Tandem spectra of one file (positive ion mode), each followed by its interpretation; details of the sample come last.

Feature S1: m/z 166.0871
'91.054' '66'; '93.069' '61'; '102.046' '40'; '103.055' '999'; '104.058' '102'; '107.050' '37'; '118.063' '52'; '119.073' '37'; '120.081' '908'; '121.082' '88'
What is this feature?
Tentatively Phenylalanine, NC(Cc1ccccc1)C(=O)O (C9H11NO2, [M+H]+). Estimated probability 0.67. RT 0.6 min.
Structure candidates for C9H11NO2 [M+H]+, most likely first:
- Phenylalanine, NC(Cc1ccccc1)C(=O)O (0.67)
- something else (0.33)
Peaks:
- 91.054 C7H7+ (C2H5NO2 lost)
- 93.069 C7H9+ (C2H3NO2 lost)
- 103.055 C8H7+ (CH5NO2 lost)
- 120.081 C8H10N+ (CH2O2 lost)

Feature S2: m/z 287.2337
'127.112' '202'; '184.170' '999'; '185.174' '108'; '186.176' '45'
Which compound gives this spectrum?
[M+H]+ of C15H30N2O3, probably carboxymethyl-dimethyl-[3-(octanoylamino)propyl]azanium, CCCCCCCC(=O)NCCC[N+](C)(C)CC(=O)[O-]. Estimated probability 0.82. RT 4.1 min.
Structure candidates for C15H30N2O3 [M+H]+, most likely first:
- carboxymethyl-dimethyl-[3-(octanoylamino)propyl]azanium, CCCCCCCC(=O)NCCC[N+](C)(C)CC(=O)[O-] (0.82)
- something else (0.18)
Peaks:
- 127.112 C8H15O+ (C7H16N2O2 lost)
- 184.170 C11H22NO+ (C4H9NO2 lost)

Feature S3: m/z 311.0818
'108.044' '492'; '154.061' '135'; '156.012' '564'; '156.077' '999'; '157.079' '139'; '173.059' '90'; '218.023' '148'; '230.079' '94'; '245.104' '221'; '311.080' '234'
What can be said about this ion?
[M+H]+ of C12H14N4O4S, probably Sulfadimethoxine, COc1cc(NS(=O)(=O)c2ccc(N)cc2)nc(OC)n1. Estimated probability 0.79. RT 4.3 min.
Structure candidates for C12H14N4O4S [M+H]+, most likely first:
- Sulfadimethoxine, COc1cc(NS(=O)(=O)c2ccc(N)cc2)nc(OC)n1 (0.79)
- sulphamoprine, COc1cc(OC)nc(NS(=O)(=O)c2ccc(N)cc2)n1 (0.09)
- Sulfadoxine, COc1ncnc(NS(=O)(=O)c2ccc(N)cc2)c1OC (0.05)
- something else (0.07)
Peaks:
- 108.044 C6H6NO+
- 154.061 C6H8N3O2+ (C6H7NO2S lost)
- 156.012 C6H6NO2S+ (C6H9N3O2 lost)
- 156.077 C6H10N3O2+ (C6H5NO2S lost)
- 218.023 C6H8N3O4S+ (C6H7N lost)
- 245.104 C12H13N4O2+ (H2O2S lost)
- 311.080 precursor

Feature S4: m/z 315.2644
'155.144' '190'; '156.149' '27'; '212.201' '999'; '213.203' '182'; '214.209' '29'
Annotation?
Tentatively 2-[3-(decanoylamino)propyl-dimethylazaniumyl]acetate, CCCCCCCCCC(=O)NCCC[N+](C)(C)CC(=O)[O-] (C17H34N2O3, [M+H]+). Estimated probability 0.54. RT 5.1 min.
Structure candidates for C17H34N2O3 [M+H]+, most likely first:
- 2-[3-(decanoylamino)propyl-dimethylazaniumyl]acetate, CCCCCCCCCC(=O)NCCC[N+](C)(C)CC(=O)[O-] (0.54)
- something else (0.46)
Peaks:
- 155.144 C10H19O+ (C7H16N2O2 lost)
- 212.201 C13H26NO+ (C4H9NO2 lost)

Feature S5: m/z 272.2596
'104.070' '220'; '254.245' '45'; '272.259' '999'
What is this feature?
Likely 2-(Dodecyldimethylammonio)acetate, CCCCCCCCCCCC[N+](C)(C)CC(=O)[O-] or a close isomer (C16H33NO2, [M+H]+). Estimated probability 0.77. RT 6.2 min.
Structure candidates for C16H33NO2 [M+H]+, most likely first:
- 2-(Dodecyldimethylammonio)acetate, CCCCCCCCCCCC[N+](C)(C)CC(=O)[O-] (0.77)
- something else (0.23)
Peaks:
- 104.070 C4H10NO2+ (C12H24 lost)
- 254.245 C16H32NO+ (H2O lost)
- 272.259 precursor

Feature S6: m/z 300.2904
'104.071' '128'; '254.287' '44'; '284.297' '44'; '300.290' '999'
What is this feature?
Ion C18H38NO2+, likely [M+H]+ of C18H37NO2; structure open. Estimated probability 0.77. RT 7.0 min.
Peaks:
- 104.071 C4H10NO2+ (C14H28 lost)
- 254.287 C17H36N+ (CH2O2 lost)
- 300.290 precursor

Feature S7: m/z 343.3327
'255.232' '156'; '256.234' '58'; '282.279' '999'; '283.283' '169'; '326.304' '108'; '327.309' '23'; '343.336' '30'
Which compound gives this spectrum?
Ion C20H43N2O2+, likely [M+H]+ of C20H42N2O2; structure open. Estimated probability 0.99. RT 7.1 min.
Structure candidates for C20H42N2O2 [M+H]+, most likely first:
- N-[2-(2-hydroxyethylamino)ethyl]hexadecanamide, CCCCCCCCCCCCCCCC(=O)NCCNCCO (0.30)
- CCCCCCCCCCCCCCCC(=O)N(CCN)CCO (in silico) (0.09)
- something else (0.61)
Peaks:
- 255.232 C16H31O2+ (C4H12N2 lost)
- 282.279 C18H36NO+ (C2H7NO lost)
- 326.304 C20H40NO2+ (NH3 lost)

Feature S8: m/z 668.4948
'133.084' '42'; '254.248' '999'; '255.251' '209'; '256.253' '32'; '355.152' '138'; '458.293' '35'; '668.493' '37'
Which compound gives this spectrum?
Ion formula probably C34H70NO11+. This scan alone may not settle the call. Estimated probability 0.71. RT 7.7 min.
Peaks:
- 133.084 C6H13O3+
- 254.248 C16H32NO+
- 668.493 precursor

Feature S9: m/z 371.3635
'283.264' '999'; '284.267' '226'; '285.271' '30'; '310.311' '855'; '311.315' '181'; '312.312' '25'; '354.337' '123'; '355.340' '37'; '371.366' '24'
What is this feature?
Ion C22H47N2O2+, likely [M+H]+ of C22H46N2O2; structure open. Estimated probability 0.96. RT 7.8 min.
Structure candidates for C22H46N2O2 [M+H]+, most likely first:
- N-[2-(2-hydroxyethylamino)ethyl]octadecanamide, CCCCCCCCCCCCCCCCCC(=O)NCCNCCO (0.30)
- N-(2-aminoethyl)-N-(2-hydroxyethyl)octadecanamide, CCCCCCCCCCCCCCCCCC(=O)N(CCN)CCO (0.03)
- something else (0.67)
Peaks:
- 283.264 C18H35O2+ (C4H12N2 lost)
- 310.311 C20H40NO+ (C2H7NO lost)
- 354.337 C22H44NO2+ (NH3 lost)
- 371.366 precursor

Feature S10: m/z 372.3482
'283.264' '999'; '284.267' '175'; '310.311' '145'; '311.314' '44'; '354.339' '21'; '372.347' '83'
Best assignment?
Ion C22H46NO3+, likely [M+H]+ of C22H45NO3; structure open. Estimated probability 0.82. RT 7.8 min.
Structure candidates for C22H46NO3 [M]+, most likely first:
- 2-hexadecanoyloxyethyl-(2-hydroxyethyl)-dimethylazanium, CCCCCCCCCCCCCCCC(=O)OCC[N+](C)(C)CCO (0.11)
- something else (0.89)
Peaks:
- 283.264 C18H35O2+ (C4H11NO lost)
- 310.311 C20H40NO+ (C2H6O2 lost)
- 372.347 precursor

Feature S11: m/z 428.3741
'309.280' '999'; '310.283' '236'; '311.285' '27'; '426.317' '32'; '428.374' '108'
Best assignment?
Tentatively CCCCCCCCC=CCCCCCCCC(=O)OCC[N+](C)(CCO)CCO or a related isomer (C25H50NO4, [M]+). Estimated probability 0.59. RT 7.8 min.
Structure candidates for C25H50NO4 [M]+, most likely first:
- CCCCCCCCC=CCCCCCCCC(=O)OCC[N+](C)(CCO)CCO (0.59)
- something else (0.41)
Peaks:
- 309.280 C20H37O2+ (C5H13NO2 lost)
- 428.374 precursor

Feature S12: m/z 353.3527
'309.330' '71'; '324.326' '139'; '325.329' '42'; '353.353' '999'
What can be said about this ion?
Ion C22H45N2O+, likely [M+H]+ of C22H44N2O; structure open. Estimated probability 0.78. RT 8.0 min.
Structure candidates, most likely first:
- 2-(2-heptadecyl-4,5-dihydroimidazol-1-yl)ethanol, CCCCCCCCCCCCCCCCCC1=NCCN1CCO as [M+H]+ (0.43)
- CCCCCCCCCCCCCCCC1=NCC[N+]1(CC)CCO as [M]+ (0.04)
- something else (0.53)
Peaks:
- 309.330 C20H41N2+ (C2H4O lost)
- 324.326 C21H42NO+ (CH3N lost)
- 353.353 precursor

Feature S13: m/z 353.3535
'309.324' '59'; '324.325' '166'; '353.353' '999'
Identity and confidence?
Ion formula probably C22H45N2O+. Estimated probability 0.69. RT 8.0 min.
Structure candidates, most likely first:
- 2-(2-heptadecyl-4,5-dihydroimidazol-1-yl)ethanol, CCCCCCCCCCCCCCCCCC1=NCCN1CCO as [M+H]+ (0.22)
- 1-(2-heptadecyl-4,5-dihydroimidazol-1-yl)ethanol, CCCCCCCCCCCCCCCCCC1=NCCN1C(C)O as [M+H]+ (0.07)
- CCCCCCCCCCCCCCCC1=NCC[N+]1(CC)CCO as [M]+ (0.04)
- something else (0.67)
Peaks:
- 309.324 C20H41N2+ (C2H4O lost)
- 324.325 C21H42NO+ (CH3N lost)
- 353.353 precursor

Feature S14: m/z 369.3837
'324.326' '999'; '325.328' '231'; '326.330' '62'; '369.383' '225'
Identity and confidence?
Likely Stearamidopropyl dimethylamine, CCCCCCCCCCCCCCCCCC(=O)NCCCN(C)C or a close isomer (C23H48N2O, [M+H]+). Likely class: Fatty Acyls. Estimated probability 0.80. RT 8.1 min.
Structure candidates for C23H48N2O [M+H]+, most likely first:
- Stearamidopropyl dimethylamine, CCCCCCCCCCCCCCCCCC(=O)NCCCN(C)C (0.80)
- something else (0.20)
Peaks:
- 324.326 C21H42NO+ (C2H7N lost)
- 369.383 precursor

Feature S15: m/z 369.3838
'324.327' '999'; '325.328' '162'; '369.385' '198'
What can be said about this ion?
Likely Stearamidopropyl dimethylamine, CCCCCCCCCCCCCCCCCC(=O)NCCCN(C)C or a close isomer (C23H48N2O, [M+H]+). Estimated probability 0.80. RT 8.1 min.
Structure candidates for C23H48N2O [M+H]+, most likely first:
- Stearamidopropyl dimethylamine, CCCCCCCCCCCCCCCCCC(=O)NCCCN(C)C (0.80)
- something else (0.20)
Peaks:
- 324.327 C21H42NO+ (C2H7N lost)
- 369.385 precursor

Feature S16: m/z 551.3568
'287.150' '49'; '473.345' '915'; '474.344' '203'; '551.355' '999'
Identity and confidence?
Composition C29H52NaO8+; not identified further. This scan alone may not settle the call. RT 8.2 min.

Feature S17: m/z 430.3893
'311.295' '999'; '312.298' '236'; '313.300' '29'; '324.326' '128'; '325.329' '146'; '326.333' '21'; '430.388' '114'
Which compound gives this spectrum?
Tentatively bis(2-hydroxyethyl)-methyl-(2-octadecanoyloxyethyl)azanium, CCCCCCCCCCCCCCCCCC(=O)OCC[N+](C)(CCO)CCO or a related isomer (C25H52NO4, [M]+). Estimated probability 0.61. RT 8.3 min.
Structure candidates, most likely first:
- bis(2-hydroxyethyl)-methyl-(2-octadecanoyloxyethyl)azanium, CCCCCCCCCCCCCCCCCC(=O)OCC[N+](C)(CCO)CCO as [M]+ (0.61)
- 2-(2-prop-2-enoxyethoxy)ethyl octadecanoate, C=CCOCCOCCOC(=O)CCCCCCCCCCCCCCCCC as [M+NH4]+ (0.04)
- 2-[2-[2-(methylamino)ethoxy]ethoxy]ethyl octadecanoate, CCCCCCCCCCCCCCCCCC(=O)OCCOCCOCCNC as [M+H]+ (0.03)
- something else (0.32)
Peaks:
- 311.295 C20H39O2+ (C5H13NO2 lost)
- 324.326 C21H42NO+ (C4H10O3 lost)
- 430.388 precursor

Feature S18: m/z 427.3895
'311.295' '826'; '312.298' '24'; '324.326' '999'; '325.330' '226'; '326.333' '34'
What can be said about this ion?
Tentatively carboxymethyl-dimethyl-[3-(octadecanoylamino)propyl]azanium, CCCCCCCCCCCCCCCCCC(=O)NCCC[N+](C)(C)CC(=O)[O-] or a related isomer (C25H50N2O3, [M+H]+). Estimated probability 0.53. RT 8.3 min.
Structure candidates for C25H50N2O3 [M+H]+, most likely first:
- carboxymethyl-dimethyl-[3-(octadecanoylamino)propyl]azanium, CCCCCCCCCCCCCCCCCC(=O)NCCC[N+](C)(C)CC(=O)[O-] (0.53)
- something else (0.47)
Peaks:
- 311.295 C20H39O2+ (C5H12N2O lost)
- 324.326 C21H42NO+ (C4H9NO2 lost)

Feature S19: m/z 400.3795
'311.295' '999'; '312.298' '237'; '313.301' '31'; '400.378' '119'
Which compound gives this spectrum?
Tentatively 2-hydroxyethyl-dimethyl-(2-octadecanoyloxyethyl)azanium, CCCCCCCCCCCCCCCCCC(=O)OCC[N+](C)(C)CCO or a related isomer (C24H50NO3, [M]+). Estimated probability 0.59. RT 8.5 min.
Structure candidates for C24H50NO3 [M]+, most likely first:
- 2-hydroxyethyl-dimethyl-(2-octadecanoyloxyethyl)azanium, CCCCCCCCCCCCCCCCCC(=O)OCC[N+](C)(C)CCO (0.59)
- something else (0.41)
Peaks:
- 311.295 C20H39O2+ (C4H11NO lost)
- 400.378 precursor

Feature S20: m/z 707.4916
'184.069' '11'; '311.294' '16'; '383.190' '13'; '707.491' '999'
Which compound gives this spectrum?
Ion C35H72NaO12+, likely [M+Na]+ of C35H72O12; structure open. Another ion of the same compound would help confirm this. Estimated probability 0.84. RT 8.8 min.
Peaks:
- 311.294 C20H39O2+
- 383.190 C16H31O10+
- 707.491 precursor

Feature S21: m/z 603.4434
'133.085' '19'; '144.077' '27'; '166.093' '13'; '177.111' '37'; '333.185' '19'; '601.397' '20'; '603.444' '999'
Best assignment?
Ion C31H64NaO9+, likely [M+Na]+ of C31H64O9; structure open. This scan alone may not settle the call. Estimated probability 0.77. RT 9.9 min.
Structure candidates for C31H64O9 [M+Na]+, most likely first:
- CCCCCCCCCCCCCOCCOCCOCCOCCOCCOCCOCCOCCOCC (0.12)
- CCCCCCCCCCCCCCCOCCOCCOCCOCCOCCOCCOCCOCCO (0.04)
- CCCCCCCCCCCCOCC(C)OCC(C)OCC(C)OCCOCCOCCOCCOCCO (0.03)
- something else (0.81)
Peaks:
- 333.185 C14H30NaO7+
- 603.444 precursor

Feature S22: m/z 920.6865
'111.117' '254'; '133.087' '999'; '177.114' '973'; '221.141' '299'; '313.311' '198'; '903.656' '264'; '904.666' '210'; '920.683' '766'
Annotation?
Ion formula probably C46H98NO16+. Estimated probability 0.87. RT 10.1 min.
Peaks:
- 111.117 C8H15+
- 133.087 C6H13O3+
- 177.114 C8H17O4+
- 313.311 C20H41O2+
- 903.656 C46H95O16+ (NH3 lost)
- 904.666 C45H94NO16+ (CH4 lost)
- 920.683 precursor

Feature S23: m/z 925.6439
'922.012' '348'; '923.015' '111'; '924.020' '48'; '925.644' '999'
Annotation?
Ion formula probably C46H94NaO16+. Another ion of the same compound would help confirm this. RT 10.1 min.

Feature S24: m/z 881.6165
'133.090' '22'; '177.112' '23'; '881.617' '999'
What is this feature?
Tentatively CCCCCCCCCCCCCCCCOCCOCCOCCOCCOCCOCCOCCOCCOCCOCCOCCOCCOCCOCCO or a related isomer (C44H90O15, [M+Na]+). Another ion of the same compound would help confirm this. Estimated probability 0.51. RT 10.1 min.
Peaks:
- 177.112 C8H17O4+
- 881.617 precursor

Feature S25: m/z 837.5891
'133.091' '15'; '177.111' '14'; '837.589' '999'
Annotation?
Ion formula probably C42H86NaO14+. Another ion of the same compound would help confirm this. RT 10.1 min.

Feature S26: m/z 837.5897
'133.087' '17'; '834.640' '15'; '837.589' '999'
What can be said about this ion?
Ion C42H86NaO14+, likely [M+Na]+ of C42H86O14; structure open. Another ion of the same compound would help confirm this. Estimated probability 0.76. RT 10.2 min.
Peaks:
- 133.087 C6H13O3+
- 837.589 precursor

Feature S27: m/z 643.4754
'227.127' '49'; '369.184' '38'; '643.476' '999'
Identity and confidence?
Ion C34H68NaO9+, likely [M+Na]+ of C34H68O9; structure open. Another ion of the same compound would help confirm this. Estimated probability 0.75. RT 10.5 min.

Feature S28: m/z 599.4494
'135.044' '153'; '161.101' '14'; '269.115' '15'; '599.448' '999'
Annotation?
Ion C32H64NaO8+, likely [M+Na]+ of C32H64O8; structure open. Another ion of the same compound would help confirm this. Estimated probability 0.81. RT 10.5 min.
Peaks:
- 135.044 C8H7O2+
- 599.448 precursor

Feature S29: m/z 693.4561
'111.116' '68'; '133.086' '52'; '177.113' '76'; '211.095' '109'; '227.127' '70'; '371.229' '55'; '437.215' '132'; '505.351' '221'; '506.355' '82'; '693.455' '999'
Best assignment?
Ion formula probably C37H66NaO10+. RT 10.8 min.
Peaks:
- 111.116 C8H15+
- 371.229 C16H35O9+
- 437.215 C21H34NaO8+
- 693.455 precursor

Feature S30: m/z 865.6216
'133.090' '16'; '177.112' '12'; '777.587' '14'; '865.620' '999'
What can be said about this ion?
Ion formula probably C44H90NaO14+. Another ion of the same compound would help confirm this. RT 11.0 min.

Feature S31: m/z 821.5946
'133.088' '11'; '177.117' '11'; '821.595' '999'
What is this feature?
Ion formula probably C42H86NaO13+. This scan alone may not settle the call. RT 11.0 min.

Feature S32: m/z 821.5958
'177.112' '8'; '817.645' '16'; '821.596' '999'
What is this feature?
Ion formula probably C42H86NaO13+. This scan alone may not settle the call. RT 11.1 min.

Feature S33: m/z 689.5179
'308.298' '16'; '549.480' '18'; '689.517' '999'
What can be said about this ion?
Tentatively CCCCCCC=CCCCCCCCC(=O)OC(COC(=O)CCCCCCCCCCCCCCC)COP(=O)(O)OCCC or a related isomer (C38H73O8P, [M+H]+). This scan alone may not settle the call. Estimated probability 0.52. RT 11.1 min.
Structure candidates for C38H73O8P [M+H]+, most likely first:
- CCCCCCC=CCCCCCCCC(=O)OC(COC(=O)CCCCCCCCCCCCCCC)COP(=O)(O)OCCC (0.52)
- something else (0.48)

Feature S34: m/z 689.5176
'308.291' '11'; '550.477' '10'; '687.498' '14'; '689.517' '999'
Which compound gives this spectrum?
Ion formula probably C38H74O8P+. This scan alone may not settle the call. RT 11.1 min.

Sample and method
Source given for the study: Homo sapiens
Instrument: maXis
Material: child mattress dust
Health: no asthma
Dataset: Mattress Dust
Accession: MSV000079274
